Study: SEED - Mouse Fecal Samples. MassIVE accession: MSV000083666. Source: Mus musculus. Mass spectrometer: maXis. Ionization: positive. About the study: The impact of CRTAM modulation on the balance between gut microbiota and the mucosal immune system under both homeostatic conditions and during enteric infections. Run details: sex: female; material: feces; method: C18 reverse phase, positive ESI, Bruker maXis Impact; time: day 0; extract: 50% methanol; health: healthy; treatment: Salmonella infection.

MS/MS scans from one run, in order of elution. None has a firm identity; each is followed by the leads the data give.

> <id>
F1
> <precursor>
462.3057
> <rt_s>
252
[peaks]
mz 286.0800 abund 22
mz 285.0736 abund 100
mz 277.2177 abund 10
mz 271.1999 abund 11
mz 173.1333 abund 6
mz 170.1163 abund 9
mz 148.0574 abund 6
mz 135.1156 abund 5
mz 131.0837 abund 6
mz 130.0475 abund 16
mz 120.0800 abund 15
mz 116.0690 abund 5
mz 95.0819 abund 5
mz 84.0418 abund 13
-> Best ion formula, uncertain: C23H44NO8+. A better scan would help confirm this. Much of the strong signal is not assigned to this ion.

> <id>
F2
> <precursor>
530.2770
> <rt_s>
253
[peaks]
mz 528.3161 abund 5
mz 527.3121 abund 6
mz 513.2745 abund 6
mz 512.2635 abund 8 [C26H42NO7S+ loss of H2O]
mz 388.2579 abund 23
mz 387.2524 abund 100
mz 351.2309 abund 5
mz 333.2217 abund 6
mz 323.2351 abund 11
mz 147.1154 abund 9 [C11H15+]
mz 145.0989 abund 9 [C11H13+]
mz 135.1146 abund 6 [C10H15+]
mz 126.0203 abund 28 [C2H8NO3S+]
mz 107.0841 abund 5 [C8H11+]
-> Best ion formula, uncertain: C26H44NO8S+.

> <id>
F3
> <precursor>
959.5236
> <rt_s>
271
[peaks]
mz 615.3882 abund 14
mz 458.3694 abund 24
mz 457.3664 abund 74 [C30H49O3+]
mz 440.3599 abund 32
mz 439.3561 abund 100 [C30H47O2+]
mz 422.3493 abund 21
mz 421.3459 abund 65
mz 233.1884 abund 17 [C16H25O+]
mz 207.1729 abund 23 [C14H23O+]
mz 205.1575 abund 20 [C14H21O+]
mz 189.1618 abund 20 [C14H21+]
mz 147.0633 abund 20 [C6H11O4+]
mz 141.0165 abund 23 [C6H5O4+]
mz 129.0528 abund 19 [C6H9O3+]
-> Tentatively CC1OC(OC2C(OC3C(OC4CCC5(C)C(CCC6(C)C5CC=C5C7CC(C)(CO)CC(O)C7(C)CCC56C)C4(C)CO)OC(C(=O)O)C(O)C3O)OC(CO)C(O)C2O)C(O)C(O)C1O or a related isomer (C48H78O19, [M+H]+).
Possible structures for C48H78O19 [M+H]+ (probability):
CC1OC(OC2C(OC3C(OC4CCC5(C)C(CCC6(C)C5CC=C5C7CC(C)(CO)CC(O)C7(C)CCC56C)C4(C)CO)OC(C(=O)O)C(O)C3O)OC(CO)C(O)C2O)C(O)C(O)C1O: 0.26
soyasaponin A3, CC1OC(OC2C(OC3C(OC4CCC5(C)C(CCC6(C)C5CC=C5C7CC(C)(C)C(O)C(O)C7(C)CCC56C)C4(C)CO)OC(C(=O)O)C(O)C3O)OC(CO)C(O)C2O)C(O)C(O)C1O: 0.11
CC1OC(OC2C(OC3C(OC4CCC5(C)C(CCC6(C)C5CC=C5C7CC(C)(CO)C(C)C(O)C7(C)CCC56C)C4CO)OC(C(=O)O)C(O)C3O)OC(CO)C(O)C2O)C(O)C(O)C1O: 0.05
none of these: 0.58

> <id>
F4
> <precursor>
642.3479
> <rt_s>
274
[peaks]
mz 642.3471 abund 28 [precursor]
mz 468.3214 abund 3
mz 467.3179 abund 38
mz 466.3148 abund 100 [C26H44NO6+]
mz 408.2453 abund 6
mz 407.2414 abund 8 [C23H35O6+]
mz 323.2273 abund 2
mz 306.2141 abund 8
mz 305.2099 abund 28 [C19H29O3+]
mz 277.2133 abund 3
mz 177.0542 abund 2
mz 144.0989 abund 3
mz 123.0418 abund 9 [C7H7O2+]
mz 85.0261 abund 3
-> C32H52NO12+; most likely C32H51NO12 as [M+H]+. No structure assigned.
Possible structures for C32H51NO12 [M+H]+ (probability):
C[N+](C)(C)CC(CC(=O)[O-])OC(=O)CCCCCCCCCCCCc1cc(O)cc(OC2OC(C(=O)O)C(O)C(O)C2O)c1 (in silico): 0.16
none of these: 0.84

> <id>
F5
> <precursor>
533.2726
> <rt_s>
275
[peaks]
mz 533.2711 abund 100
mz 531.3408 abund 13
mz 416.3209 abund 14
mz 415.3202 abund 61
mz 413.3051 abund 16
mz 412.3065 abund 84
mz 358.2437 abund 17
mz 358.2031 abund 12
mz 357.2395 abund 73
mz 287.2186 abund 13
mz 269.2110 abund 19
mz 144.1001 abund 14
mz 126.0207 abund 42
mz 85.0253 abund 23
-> The ion is C27H42NaO9+. A better scan would help confirm this.

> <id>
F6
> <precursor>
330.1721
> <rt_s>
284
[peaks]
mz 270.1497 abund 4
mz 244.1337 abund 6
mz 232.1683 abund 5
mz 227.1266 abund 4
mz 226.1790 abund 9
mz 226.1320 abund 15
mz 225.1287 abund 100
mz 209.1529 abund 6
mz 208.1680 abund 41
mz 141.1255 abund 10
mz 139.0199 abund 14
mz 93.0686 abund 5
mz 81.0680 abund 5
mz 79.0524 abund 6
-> Candidate ion formulas, none certain: C16H28NO4S+ (94% of fragment height). Top candidate: [M+H]+ of C16H27NO4S. Assuming C16H28NO4S+: fragments: 244.1337 C12H22NO2S+, 232.1683 C15H22NO+, 227.1266 C12H19O4+, 226.1790 C13H24NO2+, 225.1287 C13H21OS+, 209.1529 C13H21O2+, 208.1680 C13H22NO+, 141.1255 C9H17O+, 139.0199 C7H7OS+, 93.0686 C7H9+, 81.0680 C6H9+, 79.0524 C6H7+. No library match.

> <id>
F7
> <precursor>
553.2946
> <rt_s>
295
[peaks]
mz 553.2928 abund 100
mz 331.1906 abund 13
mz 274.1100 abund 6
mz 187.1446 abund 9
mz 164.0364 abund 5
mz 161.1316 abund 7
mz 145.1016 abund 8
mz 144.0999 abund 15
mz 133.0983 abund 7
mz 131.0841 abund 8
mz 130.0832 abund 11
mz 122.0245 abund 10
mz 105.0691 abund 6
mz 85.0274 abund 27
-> Small ions: 161.1316 C12H17+, 105.0691 C8H9+. Formula: undetermined. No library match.

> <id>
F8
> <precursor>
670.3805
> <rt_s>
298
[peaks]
mz 670.3782 abund 35 [precursor]
mz 496.3526 abund 6
mz 495.3509 abund 33
mz 494.3459 abund 100 [C28H48NO6+]
mz 436.2760 abund 3
mz 435.2746 abund 13
mz 351.2527 abund 2
mz 334.2465 abund 6
mz 333.2410 abund 27 [C21H33O3+]
mz 305.2443 abund 2
mz 144.0984 abund 2
mz 141.0160 abund 1
mz 123.0415 abund 6 [C7H7O2+]
mz 85.0271 abund 5 [C4H5O2+]
-> C34H56NO12+; most likely C34H55NO12 as [M+H]+. No structure assigned.
Possible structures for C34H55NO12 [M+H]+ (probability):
C[N+](C)(C)CC(CC(=O)[O-])OC(=O)CCCCCCCCCCCCCCc1cc(O)cc(OC2OC(C(=O)O)C(O)C(O)C2O)c1 (in silico): 0.22
none of these: 0.78

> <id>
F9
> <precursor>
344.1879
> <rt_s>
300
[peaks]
mz 344.1870 abund 10 [precursor]
mz 284.1676 abund 5 [C15H26NO2S+ loss of C2H4O2]
mz 280.1726 abund 6 [C16H26NOS+ loss of CH2O2 + H2O]
mz 258.1508 abund 8 [C13H24NO2S+ loss of C4H6O2]
mz 241.1427 abund 4 [C13H21O4+]
mz 240.1958 abund 15 [C14H26NO2+]
mz 240.1486 abund 11
mz 239.1446 abund 100 [C14H23OS+]
mz 223.1700 abund 9
mz 222.1835 abund 43 [C14H24NO+]
mz 155.1410 abund 9 [C10H19O+]
mz 139.0191 abund 13 [C7H7OS+]
mz 96.0431 abund 4
mz 95.0845 abund 4 [C7H11+]
-> Best ion formula, uncertain: C17H30NO4S+.

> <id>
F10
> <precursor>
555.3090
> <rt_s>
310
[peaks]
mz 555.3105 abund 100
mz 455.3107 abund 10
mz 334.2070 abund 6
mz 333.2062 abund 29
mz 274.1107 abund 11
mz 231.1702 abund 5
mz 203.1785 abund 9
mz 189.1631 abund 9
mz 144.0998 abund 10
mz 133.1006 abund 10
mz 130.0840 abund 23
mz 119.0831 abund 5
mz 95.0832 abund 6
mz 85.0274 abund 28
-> Small ions: 133.1006 C10H13+. Formula: undetermined. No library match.

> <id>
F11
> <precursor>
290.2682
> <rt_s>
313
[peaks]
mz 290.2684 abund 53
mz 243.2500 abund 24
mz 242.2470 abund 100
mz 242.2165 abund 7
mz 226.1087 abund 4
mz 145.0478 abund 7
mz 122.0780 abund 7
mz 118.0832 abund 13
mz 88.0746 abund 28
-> Small ions: 88.0746 C4H10NO+. Candidate ion formulas, none certain: C16H36NO3+ (45% of fragment height). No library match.

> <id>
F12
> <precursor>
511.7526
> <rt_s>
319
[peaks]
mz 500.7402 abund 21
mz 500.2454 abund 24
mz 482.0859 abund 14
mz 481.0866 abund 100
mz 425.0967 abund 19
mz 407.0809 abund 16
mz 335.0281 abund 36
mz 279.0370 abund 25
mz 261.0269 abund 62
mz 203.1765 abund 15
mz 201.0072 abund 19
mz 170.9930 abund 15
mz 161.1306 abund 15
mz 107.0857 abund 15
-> Small ions: 107.0857 C8H11+. Formula: undetermined. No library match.

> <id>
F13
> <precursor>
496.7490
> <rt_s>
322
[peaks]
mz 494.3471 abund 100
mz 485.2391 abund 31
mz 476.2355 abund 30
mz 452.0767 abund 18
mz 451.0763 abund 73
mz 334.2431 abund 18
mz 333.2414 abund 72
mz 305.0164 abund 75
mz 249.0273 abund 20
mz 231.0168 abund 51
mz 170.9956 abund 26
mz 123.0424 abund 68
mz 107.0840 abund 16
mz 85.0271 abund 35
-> Formula: undetermined. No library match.

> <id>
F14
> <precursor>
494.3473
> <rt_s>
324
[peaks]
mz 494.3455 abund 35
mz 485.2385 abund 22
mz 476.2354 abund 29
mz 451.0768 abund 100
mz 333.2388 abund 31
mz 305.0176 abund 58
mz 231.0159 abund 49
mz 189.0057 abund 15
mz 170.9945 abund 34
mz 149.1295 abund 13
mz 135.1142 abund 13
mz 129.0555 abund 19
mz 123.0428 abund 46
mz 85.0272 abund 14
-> Best ion formula, uncertain: C28H48NO6+. A better scan would help confirm this.

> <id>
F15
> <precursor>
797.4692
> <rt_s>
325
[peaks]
mz 442.3763 abund 26
mz 441.3723 abund 76 [C30H49O2+]
mz 424.3648 abund 34
mz 423.3618 abund 100 [C30H47O+]
mz 405.3489 abund 14 [C30H45+]
mz 221.1886 abund 16 [C15H25O+]
mz 219.1732 abund 14 [C15H23O+]
mz 217.1932 abund 22 [C16H25+]
mz 203.1778 abund 31 [C15H23+]
mz 177.1621 abund 16 [C13H21+]
mz 163.1460 abund 15 [C12H19+]
mz 163.0588 abund 19 [C6H11O5+]
mz 159.0275 abund 16 [C6H7O5+]
mz 141.0166 abund 48 [C6H5O4+]
-> Tentatively Soyasaponin III, CC1(C)CC(O)C2(C)CCC3(C)C(=CCC4C5(C)CCC(OC6OC(C(=O)O)C(O)C(O)C6OC6OC(CO)C(O)C(O)C6O)C(C)(CO)C5CCC43C)C2C1 or a related isomer (C42H68O14, [M+H]+). Likely class: Prenol lipids.
Possible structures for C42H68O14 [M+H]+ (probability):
Soyasaponin III, CC1(C)CC(O)C2(C)CCC3(C)C(=CCC4C5(C)CCC(OC6OC(C(=O)O)C(O)C(O)C6OC6OC(CO)C(O)C(O)C6O)C(C)(CO)C5CCC43C)C2C1: 0.69
CC1(C)CC2C3=CCC4C5(C)CCC(OC6OC(C(=O)O)C(O)C(O)C6OC6OC(CO)C(O)C(O)C6O)C(C)(CO)C5CCC4(C)C3(C)CCC2(C)CC1O: 0.07
none of these: 0.24

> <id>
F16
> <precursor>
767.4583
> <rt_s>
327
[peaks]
mz 442.3741 abund 29
mz 441.3724 abund 87 [C30H49O2+]
mz 424.3651 abund 35
mz 423.3616 abund 100 [C30H47O+]
mz 405.3513 abund 15
mz 247.2042 abund 13 [C17H27O+]
mz 233.1877 abund 12 [C16H25O+]
mz 221.1889 abund 14 [C15H25O+]
mz 219.1731 abund 12 [C15H23O+]
mz 217.1933 abund 18 [C16H25+]
mz 203.1777 abund 31 [C15H23+]
mz 189.1621 abund 12 [C14H21+]
mz 159.0271 abund 16 [C6H7O5+]
mz 141.0166 abund 37 [C6H5O4+]
-> Likely Soyasaponin IV, CC1(C)CC(O)C2(C)CCC3(C)C(=CCC4C5(C)CCC(OC6OC(C(=O)O)C(O)C(O)C6OC6OCC(O)C(O)C6O)C(C)(CO)C5CCC43C)C2C1 or a close isomer (C41H66O13, [M+H]+).
Possible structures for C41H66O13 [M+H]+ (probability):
Soyasaponin IV, CC1(C)CC(O)C2(C)CCC3(C)C(=CCC4C5(C)CCC(OC6OC(C(=O)O)C(O)C(O)C6OC6OCC(O)C(O)C6O)C(C)(CO)C5CCC43C)C2C1: 0.31
CC1(C)CC(O)C2(C)CCC3(C)C(=CCC4C5(C)CCC(OC6OC(C(=O)O)C(O)C(O)C6OC6OC(CO)C(O)C6O)C(C)(CO)C5CCC43C)C2C1: 0.05
none of these: 0.64

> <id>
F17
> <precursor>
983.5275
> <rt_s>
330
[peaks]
mz 980.4559 abund 14
mz 581.3879 abund 11 [C29H57O11+]
mz 511.3765 abund 34
mz 493.3716 abund 21 [C26H53O8+]
mz 481.3703 abund 16 [C25H53O8+]
mz 424.3631 abund 36
mz 423.3613 abund 100 [C30H47O+]
mz 405.3533 abund 24 [C23H49O5+]
mz 337.2365 abund 12 [C20H33O4+]
mz 217.1926 abund 15 [C16H25+]
mz 215.1769 abund 11 [C16H23+]
mz 207.1714 abund 13 [C14H23O+]
mz 203.1752 abund 11
mz 147.0621 abund 12
-> Best ion formula, uncertain: C50H79O19+. A better scan would help confirm this.

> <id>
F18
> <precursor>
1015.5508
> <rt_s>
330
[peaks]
mz 600.3942 abund 6
mz 599.3923 abund 10
mz 581.3871 abund 6 [C29H57O11+]
mz 424.3680 abund 31
mz 423.3615 abund 100 [C30H47O+]
mz 421.3439 abund 5 [C30H45O+]
mz 406.3555 abund 6
mz 405.3501 abund 26
mz 365.3181 abund 6 [C27H41+]
mz 217.1947 abund 8 [C16H25+]
mz 189.1608 abund 5 [C14H21+]
mz 147.0643 abund 7 [C6H11O4+]
mz 141.0158 abund 6 [C6H5O4+]
mz 129.0548 abund 6 [C6H9O3+]
-> C51H83O20+; most likely C51H82O20 as [M+H]+. No structure assigned.

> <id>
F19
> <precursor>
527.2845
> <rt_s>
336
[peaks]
mz 416.2519 abund 7
mz 409.2374 abund 8
mz 399.2475 abund 7 [C25H35O4+]
mz 398.2459 abund 8
mz 381.2422 abund 5
mz 357.2417 abund 11 [C23H33O3+]
mz 351.2522 abund 13 [C21H35O4+]
mz 335.2461 abund 5
mz 334.2451 abund 29
mz 333.2408 abund 100 [C21H33O3+]
mz 305.2454 abund 16 [C20H33O2+]
mz 147.0426 abund 31 [C9H7O2+]
mz 124.0454 abund 6
mz 123.0424 abund 62 [C7H7O2+]
-> C27H43O10+; most likely C27H42O10 as [M+H]+. No structure assigned.
Possible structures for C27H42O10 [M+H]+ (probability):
O=C(O)CCCCCCCCCCCCCCc1cc(O)cc(OC2OC(C(=O)O)C(O)C(O)C2O)c1 (in silico): 0.15
none of these: 0.85

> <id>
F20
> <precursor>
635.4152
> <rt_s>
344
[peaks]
mz 633.3599 abund 26
mz 441.3733 abund 41
mz 424.3664 abund 26
mz 423.3623 abund 85
mz 405.3514 abund 26
mz 247.2032 abund 25 [C17H27O+]
mz 229.1926 abund 26 [C17H25+]
mz 221.1886 abund 32 [C15H25O+]
mz 203.1783 abund 52 [C15H23+]
mz 189.1619 abund 29 [C14H21+]
mz 163.1473 abund 30 [C12H19+]
mz 161.1311 abund 26 [C12H17+]
mz 159.0269 abund 23 [C6H7O5+]
mz 141.0163 abund 100 [C6H5O4+]
-> C36H59O9+; most likely C36H58O9 as [M+H]+. No structure assigned.
Possible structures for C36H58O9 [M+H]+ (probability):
soyasapogenol B 3-O-beta-glucuronide, CC1(C)CC(O)C2(C)CCC3(C)C(=CCC4C5(C)CCC(OC6OC(C(=O)O)C(O)C(O)C6O)C(C)(CO)C5CCC43C)C2C1: 0.17
none of these: 0.83

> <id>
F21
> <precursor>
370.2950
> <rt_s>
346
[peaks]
mz 370.2937 abund 71 [precursor]
mz 311.2229 abund 11
mz 209.1866 abund 5 [C14H25O+]
mz 191.1780 abund 8 [C14H23+]
mz 145.1018 abund 5
mz 144.1009 abund 28 [C7H14NO2+]
mz 135.1139 abund 5
mz 121.1001 abund 9 [C9H13+]
mz 109.1033 abund 5
mz 107.0832 abund 7 [C8H11+]
mz 86.0290 abund 4
mz 85.0268 abund 100 [C4H5O2+]
-> A weak lead: CAR 14:1, C21H40NO4, [M]+.

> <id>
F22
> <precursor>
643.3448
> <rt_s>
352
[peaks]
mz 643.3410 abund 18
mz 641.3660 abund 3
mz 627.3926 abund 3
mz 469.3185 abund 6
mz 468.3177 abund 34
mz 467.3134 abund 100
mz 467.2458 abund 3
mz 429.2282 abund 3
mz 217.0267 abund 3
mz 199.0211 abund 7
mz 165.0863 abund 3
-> C34H52NaO10+; most likely C34H52O10 as [M+Na]+. No structure assigned.

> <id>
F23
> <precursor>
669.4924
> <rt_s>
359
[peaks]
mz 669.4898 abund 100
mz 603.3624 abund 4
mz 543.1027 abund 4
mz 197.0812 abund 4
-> Best ion formula, uncertain: C36H70NaO9+. This ion alone may not settle the call.

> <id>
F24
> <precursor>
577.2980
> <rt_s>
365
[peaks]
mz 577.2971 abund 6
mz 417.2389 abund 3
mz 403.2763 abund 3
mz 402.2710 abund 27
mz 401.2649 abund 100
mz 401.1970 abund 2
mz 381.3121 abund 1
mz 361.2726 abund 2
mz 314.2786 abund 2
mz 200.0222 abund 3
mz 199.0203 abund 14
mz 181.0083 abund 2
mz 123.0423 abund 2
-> Likely CC(CC(=O)O)C1CCC2C3C(O)CC4CC(OC5OC(C(=O)O)C(O)C(O)C5O)CCC4(C)C3CCC12C or a close isomer (C29H46O10, [M+Na]+). Likely class: Steroids and steroid derivatives.
Possible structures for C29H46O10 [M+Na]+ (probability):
CC(CC(=O)OC1OC(C(=O)O)C(O)C(O)C1O)C1CCC2C3C(O)CC4CC(O)CCC4(C)C3CCC12C: 0.07
CC(CC(=O)O)C1CCC2C3C(O)CC4CC(OC5OC(C(=O)O)C(O)C(O)C5O)CCC4(C)C3CCC12C: 0.04
none of these: 0.89

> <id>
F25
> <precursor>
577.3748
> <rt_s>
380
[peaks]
mz 402.3439 abund 11
mz 401.3437 abund 21
mz 384.3332 abund 35
mz 383.3303 abund 100 [C27H43O+]
mz 365.3191 abund 13 [C27H41+]
mz 271.2047 abund 15 [C19H27O+]
mz 258.1910 abund 7
mz 257.1894 abund 41 [C18H25O+]
mz 253.1943 abund 8 [C19H25+]
mz 161.0951 abund 7 [C11H13O+]
mz 159.0279 abund 11 [C6H7O5+]
mz 141.0167 abund 60 [C6H5O4+]
mz 109.0631 abund 21 [C7H9O+]
mz 97.0628 abund 23 [C6H9O+]
-> C33H53O8+; most likely C33H52O8 as [M+H]+. No structure assigned. Likely class: Steroids and steroid derivatives. A better scan would help confirm this.

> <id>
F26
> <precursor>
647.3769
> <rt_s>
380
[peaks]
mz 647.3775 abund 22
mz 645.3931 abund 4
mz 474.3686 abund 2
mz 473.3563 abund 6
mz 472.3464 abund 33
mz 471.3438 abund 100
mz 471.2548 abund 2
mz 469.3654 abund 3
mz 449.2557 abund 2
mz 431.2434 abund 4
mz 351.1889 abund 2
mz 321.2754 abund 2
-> C34H56NaO10+; most likely C34H56O10 as [M+Na]+. No structure assigned.

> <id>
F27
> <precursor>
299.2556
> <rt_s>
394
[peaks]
mz 149.1313 abund 35 [C11H17+]
mz 147.1151 abund 54 [C11H15+]
mz 135.1150 abund 45 [C10H15+]
mz 133.1006 abund 51 [C10H13+]
mz 123.1154 abund 32 [C9H15+]
mz 121.0993 abund 65 [C9H13+]
mz 119.0838 abund 41 [C9H11+]
mz 109.1004 abund 69 [C8H13+]
mz 107.0839 abund 39 [C8H11+]
mz 105.0685 abund 29 [C8H9+]
mz 95.0840 abund 100 [C7H11+]
mz 93.0680 abund 52 [C7H9+]
mz 83.0840 abund 51 [C6H11+]
mz 81.0690 abund 40 [C6H9+]
-> A weak lead: FA 18:1;O, C18H34O3, [M+H]+.

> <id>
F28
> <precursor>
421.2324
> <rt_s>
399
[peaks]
mz 421.2320 abund 100 [precursor]
mz 419.1816 abund 64
mz 337.2061 abund 4
mz 322.1412 abund 10
mz 321.1429 abund 62 [C12H27NaO6P+]
mz 295.1990 abund 4 [C14H32O4P+]
mz 285.1027 abund 5
mz 221.0546 abund 27
mz 203.0422 abund 13 [C6H13NaO4P+]
mz 146.9809 abund 55 [C2H5NaO4P+]
mz 132.9860 abund 5
-> C18H39NaO7P+; most likely C18H39O7P as [M+Na]+. No structure assigned. Likely class: Organic phosphoric acids and derivatives.
Possible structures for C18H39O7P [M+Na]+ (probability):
Tri(butoxyethyl)phosphate, CCCCOCCOP(=O)(OCCOCCCC)OCCOCCCC: 0.16
none of these: 0.84

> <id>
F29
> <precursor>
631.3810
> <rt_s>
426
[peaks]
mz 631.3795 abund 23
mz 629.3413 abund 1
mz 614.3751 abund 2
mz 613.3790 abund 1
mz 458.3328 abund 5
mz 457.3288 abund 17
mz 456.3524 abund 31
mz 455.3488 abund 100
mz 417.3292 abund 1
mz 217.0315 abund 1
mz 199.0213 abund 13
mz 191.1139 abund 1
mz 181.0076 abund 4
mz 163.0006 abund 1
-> C34H56NaO9+; most likely C34H56O9 as [M+Na]+. No structure assigned.
